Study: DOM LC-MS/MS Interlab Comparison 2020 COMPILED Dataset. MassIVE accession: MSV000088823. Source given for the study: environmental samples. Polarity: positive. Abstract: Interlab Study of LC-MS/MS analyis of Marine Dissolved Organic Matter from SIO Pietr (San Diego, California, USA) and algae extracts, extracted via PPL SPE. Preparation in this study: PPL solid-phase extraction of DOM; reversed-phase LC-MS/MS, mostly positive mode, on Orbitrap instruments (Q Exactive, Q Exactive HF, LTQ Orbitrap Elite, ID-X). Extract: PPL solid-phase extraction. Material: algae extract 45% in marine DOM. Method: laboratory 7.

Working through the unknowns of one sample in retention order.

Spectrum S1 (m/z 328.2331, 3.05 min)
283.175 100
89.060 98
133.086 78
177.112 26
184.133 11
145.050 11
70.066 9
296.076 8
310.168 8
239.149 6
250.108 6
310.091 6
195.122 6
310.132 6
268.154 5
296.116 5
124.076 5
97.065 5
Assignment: Ion formula probably C14H34NO7+. Estimated probability 0.90.
Fragment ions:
239.149 C10H23O6+
177.112 C8H17O4+
145.050 C6H9O4+
133.086 C6H13O3+
97.065 C6H9O+
89.060 C4H9O2+

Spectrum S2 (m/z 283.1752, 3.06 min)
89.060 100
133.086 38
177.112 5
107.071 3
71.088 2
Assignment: [M+H]+ of C12H26O7, probably Hexaethylene glycol, OCCOCCOCCOCCOCCOCCO. Likely class: Organooxygen compounds. Estimated probability 0.83.
Possible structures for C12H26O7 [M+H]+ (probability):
Hexaethylene glycol, OCCOCCOCCOCCOCCOCCO 83%
something else 17%
Fragment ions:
177.112 C8H17O4+ (piece *CCOCCOCCOCCO)
133.086 C6H13O3+ (piece *CCOCCOCCO)
89.060 C4H9O2+ (piece *CCOCCO)

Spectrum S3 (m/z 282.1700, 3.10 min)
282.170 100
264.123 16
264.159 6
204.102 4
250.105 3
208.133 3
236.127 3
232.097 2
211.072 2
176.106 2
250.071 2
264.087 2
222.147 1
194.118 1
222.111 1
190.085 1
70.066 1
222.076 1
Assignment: Likely formula C15H23NO4 ([M+H]+, ion C15H24NO4+).

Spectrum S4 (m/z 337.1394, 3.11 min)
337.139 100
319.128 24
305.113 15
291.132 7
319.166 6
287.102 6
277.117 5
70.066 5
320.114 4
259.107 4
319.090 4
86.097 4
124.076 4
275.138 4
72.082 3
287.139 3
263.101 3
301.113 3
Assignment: Ion formula probably C16H21N2O6+.

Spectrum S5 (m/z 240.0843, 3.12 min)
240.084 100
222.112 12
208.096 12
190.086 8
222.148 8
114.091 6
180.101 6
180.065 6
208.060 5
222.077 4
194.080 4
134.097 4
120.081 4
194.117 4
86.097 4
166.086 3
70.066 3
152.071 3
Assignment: The ion is C9H15NNaO5+. This ion alone may not settle the call.

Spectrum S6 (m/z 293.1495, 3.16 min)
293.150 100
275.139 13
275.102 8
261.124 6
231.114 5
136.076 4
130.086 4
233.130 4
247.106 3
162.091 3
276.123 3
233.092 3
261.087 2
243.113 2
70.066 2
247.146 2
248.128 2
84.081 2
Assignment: The ion is C15H21N2O4+. Possibly formed in the source.

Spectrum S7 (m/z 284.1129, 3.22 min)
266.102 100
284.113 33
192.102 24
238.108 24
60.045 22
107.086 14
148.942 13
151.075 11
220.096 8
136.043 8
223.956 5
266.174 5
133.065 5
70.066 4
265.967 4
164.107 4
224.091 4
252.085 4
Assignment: Likely formula C13H17NO6 ([M+H]+, ion C13H18NO6+). Estimated probability 0.87.
Fragment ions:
284.113 C13H18NO6+ (precursor)
266.102 C13H16NO5+
238.108 C12H16NO4+
224.091 C11H14NO4+
192.102 C11H14NO2+
164.107 C10H14NO+
151.075 C9H11O2+
133.065 C9H9O+
107.086 C8H11+
70.066 C4H8N+
60.045 C2H6NO+

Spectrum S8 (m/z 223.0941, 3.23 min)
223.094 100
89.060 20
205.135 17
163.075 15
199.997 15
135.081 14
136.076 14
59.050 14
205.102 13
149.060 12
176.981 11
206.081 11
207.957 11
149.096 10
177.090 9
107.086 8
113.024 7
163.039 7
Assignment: Neutral losses: CH2O2 to 177.090. By mass alone: 113.024 C5H5O3+, 107.086 C8H11+, 89.060 C4H9O2+.

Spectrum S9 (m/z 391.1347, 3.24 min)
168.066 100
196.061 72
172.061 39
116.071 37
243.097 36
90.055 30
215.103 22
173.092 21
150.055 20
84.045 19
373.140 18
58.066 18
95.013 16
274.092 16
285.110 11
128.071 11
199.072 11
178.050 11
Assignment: Neutral losses: C6H8O6 to 215.103. Ranked ion formulas (unconfirmed): C15H23N2O10+ (score 0.74, explains 82%). Top candidate: [M+H]+ of C15H22N2O10. Under C15H23N2O10+: fragment formulas: 274.092 C11H16NO7+, 243.097 C10H15N2O5+, 215.103 C9H15N2O4+, 199.072 C8H11N2O4+, 196.061 C9H10NO4+, 178.050 C9H8NO3+, 173.092 C7H13N2O3+, 172.061 C7H10NO4+, 168.066 C8H10NO3+, 150.055 C8H8NO2+, 128.071 C6H10NO2+, 116.071 C5H10NO2+, 95.013 C5H3O2+, 90.055 C3H8NO2+, 84.045 C4H6NO+, 58.066 C3H8N+.

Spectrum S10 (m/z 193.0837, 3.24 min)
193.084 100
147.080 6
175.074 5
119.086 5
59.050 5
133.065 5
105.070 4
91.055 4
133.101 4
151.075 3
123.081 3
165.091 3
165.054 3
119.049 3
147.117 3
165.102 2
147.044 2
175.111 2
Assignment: Neutral losses: H2O to 175.074. By mass alone: 123.081 C8H11O+, 119.049 C8H7O+.

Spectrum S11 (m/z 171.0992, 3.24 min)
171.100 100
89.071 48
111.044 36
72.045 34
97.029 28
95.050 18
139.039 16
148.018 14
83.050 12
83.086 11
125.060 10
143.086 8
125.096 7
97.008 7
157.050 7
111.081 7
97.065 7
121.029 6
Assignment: By mass alone: 125.060 C7H9O2+, 111.044 C6H7O2+, 97.065 C6H9O+, 97.029 C5H5O2+, 95.050 C6H7O+.

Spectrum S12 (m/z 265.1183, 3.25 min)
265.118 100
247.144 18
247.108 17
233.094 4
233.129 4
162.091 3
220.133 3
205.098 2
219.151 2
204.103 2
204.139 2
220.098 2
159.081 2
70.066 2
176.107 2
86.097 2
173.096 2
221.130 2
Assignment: The ion is C13H17N2O4+.

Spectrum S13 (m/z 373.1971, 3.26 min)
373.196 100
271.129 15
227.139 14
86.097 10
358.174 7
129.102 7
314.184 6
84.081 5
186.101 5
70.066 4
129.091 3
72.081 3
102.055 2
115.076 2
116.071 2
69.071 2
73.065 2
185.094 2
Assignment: Likely formula C17H28N2O7 ([M+H]+, ion C17H29N2O7+). Likely class: Carboxylic acids and derivatives. A better scan would help confirm this. Estimated probability 0.85.
Fragment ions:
373.196 C17H29N2O7+ (precursor)
358.174 C16H26N2O7+•
314.184 C15H26N2O5+•
227.139 C11H19N2O3+
129.102 C6H13N2O+
129.091 C7H13O2+
116.071 C5H10NO2+
115.076 C6H11O2+
102.055 C4H8NO2+
86.097 C5H12N+
84.081 C5H10N+
73.065 C4H9O+
72.081 C4H10N+
70.066 C4H8N+
69.071 C5H9+

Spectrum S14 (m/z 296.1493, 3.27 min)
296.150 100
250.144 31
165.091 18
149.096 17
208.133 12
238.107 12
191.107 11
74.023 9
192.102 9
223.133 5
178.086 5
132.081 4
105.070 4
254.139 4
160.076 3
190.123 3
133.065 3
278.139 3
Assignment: Likely formula C15H21NO5 ([M+H]+, ion C15H22NO5+). Estimated probability 0.88.
Fragment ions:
296.150 C15H22NO5+ (precursor)
278.139 C15H20NO4+
254.139 C13H20NO4+
250.144 C14H20NO3+
238.107 C12H16NO4+
223.133 C13H19O3+
208.133 C12H18NO2+
192.102 C11H14NO2+
191.107 C12H15O2+
190.123 C12H16NO+
178.086 C10H12NO2+
165.091 C10H13O2+
160.076 C10H10NO+
149.096 C10H13O+
133.065 C9H9O+
132.081 C9H10N+
105.070 C8H9+
74.023 C2H4NO2+

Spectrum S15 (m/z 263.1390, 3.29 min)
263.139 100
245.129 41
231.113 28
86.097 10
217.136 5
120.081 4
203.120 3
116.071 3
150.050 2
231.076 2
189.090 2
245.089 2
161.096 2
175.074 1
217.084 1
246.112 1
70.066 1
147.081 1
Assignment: Likely formula C14H18N2O3 ([M+H]+, ion C14H19N2O3+). Estimated probability 0.74.
Fragment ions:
263.139 C14H19N2O3+ (precursor)
245.129 C14H17N2O2+
231.113 C13H15N2O2+
120.081 C8H10N+
116.071 C5H10NO2+
86.097 C5H12N+

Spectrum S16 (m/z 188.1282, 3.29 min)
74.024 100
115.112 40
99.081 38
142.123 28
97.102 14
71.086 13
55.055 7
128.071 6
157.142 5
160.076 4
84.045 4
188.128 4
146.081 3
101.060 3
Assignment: Tentatively 2-amino-4-oxononanoic acid, CCCCCC(=O)CC(N)C(=O)O (C9H17NO3, [M+H]+). Estimated probability 0.66.
Possible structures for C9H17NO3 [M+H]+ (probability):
2-amino-4-oxononanoic acid, CCCCCC(=O)CC(N)C(=O)O 66%
something else 34%
Fragment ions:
188.128 C9H18NO3+ (precursor)
142.123 C8H16NO+
128.071 C6H10NO2+
115.112 C7H15O+
99.081 C6H11O+
97.102 C7H13+
74.024 C2H4NO2+
71.086 C5H11+
55.055 C4H7+

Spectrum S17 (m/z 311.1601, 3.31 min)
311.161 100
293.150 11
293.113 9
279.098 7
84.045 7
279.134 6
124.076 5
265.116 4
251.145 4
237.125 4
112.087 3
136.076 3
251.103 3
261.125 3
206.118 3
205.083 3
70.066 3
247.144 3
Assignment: Ion formula probably C15H23N2O5+. Estimated probability 0.89.
Fragment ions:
311.161 C15H23N2O5+ (precursor)
293.150 C15H21N2O4+
279.134 C14H19N2O4+
261.125 C14H17N2O3+
251.103 C12H15N2O4+
206.118 C12H16NO2+
205.083 C7H13N2O5+
136.076 C8H10NO+
124.076 C7H10NO+
84.045 C4H6NO+
70.066 C4H8N+

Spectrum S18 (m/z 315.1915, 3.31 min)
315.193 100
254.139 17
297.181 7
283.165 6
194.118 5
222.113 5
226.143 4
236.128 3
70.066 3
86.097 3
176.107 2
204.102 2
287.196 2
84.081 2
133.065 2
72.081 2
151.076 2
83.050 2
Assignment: Ion formula probably C15H27N2O5+. This spectrum alone may not be enough to confirm it. Estimated probability 0.76.
Fragment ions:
315.193 C15H27N2O5+ (precursor)
297.181 C15H25N2O4+
283.165 C14H23N2O4+
254.139 C13H20NO4+
236.128 C13H18NO3+
222.113 C12H16NO3+
204.102 C12H14NO2+
194.118 C11H16NO2+
151.076 C9H11O2+
133.065 C9H9O+
86.097 C5H12N+
84.081 C5H10N+
83.050 C5H7O+
72.081 C4H10N+
70.066 C4H8N+

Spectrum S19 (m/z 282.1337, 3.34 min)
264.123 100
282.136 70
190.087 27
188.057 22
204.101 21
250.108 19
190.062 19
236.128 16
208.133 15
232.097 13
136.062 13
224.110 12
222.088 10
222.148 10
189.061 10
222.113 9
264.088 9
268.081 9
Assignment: Likely formula C14H19NO5 ([M+H]+, ion C14H20NO5+).

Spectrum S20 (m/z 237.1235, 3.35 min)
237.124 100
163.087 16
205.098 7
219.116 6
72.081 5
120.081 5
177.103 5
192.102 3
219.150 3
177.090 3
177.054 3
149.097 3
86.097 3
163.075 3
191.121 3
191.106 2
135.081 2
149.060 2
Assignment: Likely formula C12H16N2O3 ([M+H]+, ion C12H17N2O3+). Estimated probability 0.77.
Fragment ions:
237.124 C12H17N2O3+ (precursor)
205.098 C11H13N2O2+
192.102 C11H14NO2+
177.103 C10H13N2O+
177.054 C10H9O3+
163.087 C9H11N2O+
163.075 C10H11O2+
149.097 C10H13O+
149.060 C9H9O2+
135.081 C9H11O+
120.081 C8H10N+
86.097 C5H12N+
72.081 C4H10N+

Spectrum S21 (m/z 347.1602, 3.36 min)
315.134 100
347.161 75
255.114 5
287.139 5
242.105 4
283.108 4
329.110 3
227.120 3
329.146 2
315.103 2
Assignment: Tentatively COc1cc(-c2nc3c(n2O)C(=O)CC(C)(C)C3)cc(OC)c1OC or a related isomer (C18H22N2O5, [M+H]+). Estimated probability 0.51.
Fragment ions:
347.161 C18H23N2O5+ (precursor)
315.134 C17H19N2O4+
283.108 C16H15N2O3+
255.114 C15H15N2O2+

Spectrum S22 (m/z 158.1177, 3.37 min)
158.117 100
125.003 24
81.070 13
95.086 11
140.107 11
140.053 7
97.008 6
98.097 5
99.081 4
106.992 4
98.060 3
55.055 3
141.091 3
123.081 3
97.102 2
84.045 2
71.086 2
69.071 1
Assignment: The ion is C8H16NO2+. Estimated probability 1.00.
Fragment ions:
158.117 C8H16NO2+ (precursor)
141.091 C8H13O2+
140.107 C8H14NO+
123.081 C8H11O+
99.081 C6H11O+
98.097 C6H12N+
98.060 C5H8NO+
97.102 C7H13+
95.086 C7H11+
84.045 C4H6NO+
81.070 C6H9+
71.086 C5H11+
69.071 C5H9+
55.055 C4H7+

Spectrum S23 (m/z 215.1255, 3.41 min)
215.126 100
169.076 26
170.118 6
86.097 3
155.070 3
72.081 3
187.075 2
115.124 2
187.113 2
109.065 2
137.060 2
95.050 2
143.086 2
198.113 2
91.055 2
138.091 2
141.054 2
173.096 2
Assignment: By mass alone: 170.118 C9H16NO2+, 155.070 C8H11O3+, 138.091 C8H12NO+, 86.097 C5H12N+, 72.081 C4H10N+.

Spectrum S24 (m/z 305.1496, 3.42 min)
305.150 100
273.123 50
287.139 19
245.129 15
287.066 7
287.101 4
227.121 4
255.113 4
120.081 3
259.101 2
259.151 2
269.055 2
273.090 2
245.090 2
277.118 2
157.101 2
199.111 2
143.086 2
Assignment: Likely formula C16H20N2O4 ([M+H]+, ion C16H21N2O4+). Estimated probability 0.86.
Possible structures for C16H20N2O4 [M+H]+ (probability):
Tomaymycin, CC=C1CC2C(OC)Nc3cc(O)c(OC)cc3C(=O)N2C1 39%
something else 61%
Fragment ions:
305.150 C16H21N2O4+ (precursor)
287.139 C16H19N2O3+
273.123 C15H17N2O3+
255.113 C15H15N2O2+
245.129 C14H17N2O2+
120.081 C8H10N+

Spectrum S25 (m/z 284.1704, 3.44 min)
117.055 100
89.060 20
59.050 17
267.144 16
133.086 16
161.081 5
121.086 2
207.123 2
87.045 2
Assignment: Tentatively COC(=O)COCCOCCOCCOCCO (C11H22O7, [M+NH4]+). Estimated probability 0.69.
Possible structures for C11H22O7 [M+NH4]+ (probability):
COC(=O)COCCOCCOCCOCCO 69%
something else 31%
Fragment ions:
267.144 C11H23O7+
133.086 C6H13O3+
117.055 C5H9O3+
89.060 C4H9O2+
59.050 C3H7O+
